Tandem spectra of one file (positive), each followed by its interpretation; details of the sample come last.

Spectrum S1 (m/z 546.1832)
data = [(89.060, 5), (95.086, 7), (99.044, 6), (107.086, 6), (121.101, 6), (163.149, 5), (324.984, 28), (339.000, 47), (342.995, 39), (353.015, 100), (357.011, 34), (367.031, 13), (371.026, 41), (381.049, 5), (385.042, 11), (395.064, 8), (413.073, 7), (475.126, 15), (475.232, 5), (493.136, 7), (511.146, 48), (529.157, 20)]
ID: Losses from the precursor: NH3 to 529.157, H2O + NH3 to 511.146. Low-mass fragments fit 163.149 C12H19+, 121.101 C9H13+, 107.086 C8H11+, 99.044 C5H7O2+, 95.086 C7H11+, 89.060 C4H9O2+. No formula scored well. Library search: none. RT 7.4 min.

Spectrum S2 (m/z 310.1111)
data = [(109.029, 5, "C6H5O2+"), (111.044, 4, "C6H7O2+"), (121.040, 4), (156.996, 55, "C6H5O3S+"), (199.043, 2), (251.038, 20, "C12H11O4S+"), (275.164, 3), (293.085, 100, "C15H17O4S+"), (293.173, 4)]
ID: Tentatively 4-((4-Isopropoxyphenyl)sulfonyl)phenol, CC(C)Oc1ccc(S(=O)(=O)c2ccc(O)cc2)cc1 (C15H16O4S, [M+NH4]+). Likely class: Benzene and substituted derivatives. RT 9.0 min.
Possible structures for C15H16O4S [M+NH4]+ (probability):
4-((4-Isopropoxyphenyl)sulfonyl)phenol, CC(C)Oc1ccc(S(=O)(=O)c2ccc(O)cc2)cc1 60%
other 40%

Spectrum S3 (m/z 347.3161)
data = [(80.893, 3), (85.101, 14, "C6H13+"), (89.060, 91), (107.071, 4), (111.007, 4), (129.018, 100), (133.086, 16), (139.003, 7), (151.097, 32, "C6H15O4+"), (157.014, 10), (185.082, 34), (217.035, 4)]
ID: The ion is C20H43O4+. RT 12.1 min.

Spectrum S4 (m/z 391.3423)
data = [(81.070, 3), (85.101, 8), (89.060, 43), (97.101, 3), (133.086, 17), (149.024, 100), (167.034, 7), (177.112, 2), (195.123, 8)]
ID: The ion is C22H47O5+. RT 12.1 min.

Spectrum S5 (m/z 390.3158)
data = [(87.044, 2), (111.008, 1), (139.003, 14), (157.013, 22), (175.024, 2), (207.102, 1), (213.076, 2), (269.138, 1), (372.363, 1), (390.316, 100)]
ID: Low-mass fragments fit 157.013 C6H5O5+, 87.044 C4H7O2+. No formula scored well. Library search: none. RT 10.1 min.

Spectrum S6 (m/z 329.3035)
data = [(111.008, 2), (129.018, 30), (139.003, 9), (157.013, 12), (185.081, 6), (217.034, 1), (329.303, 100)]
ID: Low-mass fragments fit 129.018 C5H5O4+, 111.008 C5H3O3+. No formula scored well. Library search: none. RT 9.9 min.

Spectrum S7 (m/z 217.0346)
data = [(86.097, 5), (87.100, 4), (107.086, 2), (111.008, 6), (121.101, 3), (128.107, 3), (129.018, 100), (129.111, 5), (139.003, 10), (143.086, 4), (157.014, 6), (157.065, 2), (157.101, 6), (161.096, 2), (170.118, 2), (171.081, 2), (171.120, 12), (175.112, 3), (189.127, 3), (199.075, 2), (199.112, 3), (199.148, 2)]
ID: Low-mass fragments fit 157.014 C6H5O5+, 129.018 C5H5O4+, 111.008 C5H3O3+. Tentative formulas, best first: C8H9O7+ 0.23. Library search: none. RT 7.1 min.

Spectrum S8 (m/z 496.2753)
data = [(85.065, 34, "C5H9O+"), (89.060, 9, "C4H9O2+"), (101.060, 4, "C5H9O2+"), (111.008, 5, "C5H3O3+"), (113.023, 6, "C5H5O3+"), (115.075, 3), (129.018, 100, "C5H5O4+"), (133.086, 5, "C6H13O3+"), (139.003, 22), (143.107, 9, "C8H15O2+"), (157.013, 54, "C6H5O5+"), (185.081, 33, "C9H13O4+"), (201.076, 8, "C9H13O5+"), (203.091, 10, "C9H15O5+"), (211.060, 4), (217.035, 34, "C8H9O7+"), (229.070, 3), (273.097, 14), (285.133, 41), (303.144, 23, "C14H23O7+"), (345.155, 19), (451.365, 4)]
ID: Ion C22H42NO11+, likely [M+NH4]+ of C22H38O11; structure open. A better scan would help confirm this. RT 9.3 min.

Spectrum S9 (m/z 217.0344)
data = [(77.006, 7), (83.086, 5), (97.101, 6), (111.008, 7, "C5H3O3+"), (111.117, 2), (129.018, 100, "C5H5O4+"), (139.003, 10), (157.013, 6, "C6H5O5+")]
ID: Ion C8H9O7+, likely [M+H]+ of C8H8O7; structure open. Likely class: Carboxylic acids and derivatives. RT 9.7 min.
Possible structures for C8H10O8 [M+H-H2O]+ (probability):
Acetyl citrate, CC(=O)OC(=O)CC(O)(CC(=O)O)C(=O)O 10%
Citric acid acetate, CC(=O)OC(CC(=O)O)(CC(=O)O)C(=O)O 4%
3-acetyloxycarbonyl-3-hydroxypentanedioic acid, CC(=O)OC(=O)C(O)(CC(=O)O)CC(=O)O 3%
other 83%

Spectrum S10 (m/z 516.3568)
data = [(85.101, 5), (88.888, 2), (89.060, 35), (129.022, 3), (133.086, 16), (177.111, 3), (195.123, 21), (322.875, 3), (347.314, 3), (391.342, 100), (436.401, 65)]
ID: Losses from the precursor: SO3 to 436.401. Low-mass fragments fit 133.086 C6H13O3+, 89.060 C4H9O2+. No formula scored well. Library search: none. RT 11.9 min.

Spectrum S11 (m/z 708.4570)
data = [(83.086, 6, "C6H11+"), (85.101, 19, "C6H13+"), (86.935, 3), (87.045, 3), (89.060, 100, "C4H9O2+"), (97.101, 6, "C7H13+"), (111.117, 5, "C8H15+"), (117.091, 9, "C6H13O2+"), (133.086, 53, "C6H13O3+"), (167.143, 3), (177.112, 20, "C8H17O4+"), (221.138, 6, "C10H21O5+"), (258.100, 3), (283.174, 4), (285.280, 6, "C18H37O2+"), (329.305, 4, "C20H41O3+"), (415.255, 6, "C18H39O10+"), (443.868, 3), (481.553, 3), (567.450, 3), (611.474, 25, "C32H67O10+"), (628.500, 26)]
ID: [M+NH4]+ of C32H66O13S; a weak lead is CCCCCCCCCCCCCCOCCOCCOCCOCCOCCOCCOCCOCCOCCOS(=O)(=O)O or something close to it. RT 12.7 min.
Possible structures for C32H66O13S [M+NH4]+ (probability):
CCCCCCCCCCCCCCOCCOCCOCCOCCOCCOCCOCCOCCOCCOS(=O)(=O)O 30%
other 70%

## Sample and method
Source given for the study: environmental samples
MS platform: Q Exactive
Study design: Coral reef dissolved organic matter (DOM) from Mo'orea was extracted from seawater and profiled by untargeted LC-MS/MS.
Method: Q Exactive LC-MS/MS, PPL extract
Setting: coral reef, Mo'orea
Material: seawater DOM (PPL extract)
Title: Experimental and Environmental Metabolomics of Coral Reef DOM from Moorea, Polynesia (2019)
